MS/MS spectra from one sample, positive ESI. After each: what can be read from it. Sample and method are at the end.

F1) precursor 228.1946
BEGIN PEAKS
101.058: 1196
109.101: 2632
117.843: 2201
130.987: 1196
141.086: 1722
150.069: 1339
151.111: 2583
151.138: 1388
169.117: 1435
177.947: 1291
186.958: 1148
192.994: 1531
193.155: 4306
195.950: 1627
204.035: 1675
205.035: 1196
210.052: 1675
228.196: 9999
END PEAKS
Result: Low-mass fragments fit 109.101 C8H13+. RT = 290 s

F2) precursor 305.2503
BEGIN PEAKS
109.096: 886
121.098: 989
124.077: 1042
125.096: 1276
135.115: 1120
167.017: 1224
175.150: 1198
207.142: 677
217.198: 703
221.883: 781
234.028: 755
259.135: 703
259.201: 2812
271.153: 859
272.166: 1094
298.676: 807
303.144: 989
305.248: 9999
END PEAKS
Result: Composition C20H33O2+; not identified further. A better scan would help confirm this. RT = 526 s

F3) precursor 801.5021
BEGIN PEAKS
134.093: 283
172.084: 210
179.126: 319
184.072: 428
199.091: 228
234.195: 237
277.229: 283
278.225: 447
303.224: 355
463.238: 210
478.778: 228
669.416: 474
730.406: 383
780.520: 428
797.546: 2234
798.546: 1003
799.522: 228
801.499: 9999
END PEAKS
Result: Composition C40H74NaO14+; not identified further. Another ion of the same compound would help confirm this. RT = 613 s

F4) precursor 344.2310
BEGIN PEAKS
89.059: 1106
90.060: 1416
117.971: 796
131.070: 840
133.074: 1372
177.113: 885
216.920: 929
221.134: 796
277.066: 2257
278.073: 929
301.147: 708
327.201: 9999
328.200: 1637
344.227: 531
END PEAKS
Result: [M+NH4]+ of C14H30O8, probably heptaethylene glycol, OCCOCCOCCOCCOCCOCCOCCO. Likely class: Organooxygen compounds. A better scan would help confirm this. (p = 0.87). RT = 801 s.
Candidates for C14H30O8 [M+NH4]+, with the chance of each: 0.87 heptaethylene glycol, OCCOCCOCCOCCOCCOCCOCCO | 0.13 something else
Peak assignments: m/z 344.227 precursor | m/z 327.201 C14H31O8+ (NH3 lost) | m/z 177.113 C8H17O4+ (*CCOCCOCCOCCO) | m/z 131.070 C6H11O3+ | m/z 89.059 C4H9O2+ (*CCOCCO)

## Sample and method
Organism or sample type: Citrus sinensis
Instrument: maXis 4G
This injection: material: leaf; extract: ethanol (100%)
Title: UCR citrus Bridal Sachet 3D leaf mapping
Keywords: citrus, orange, HLB, greening, leaf
MassIVE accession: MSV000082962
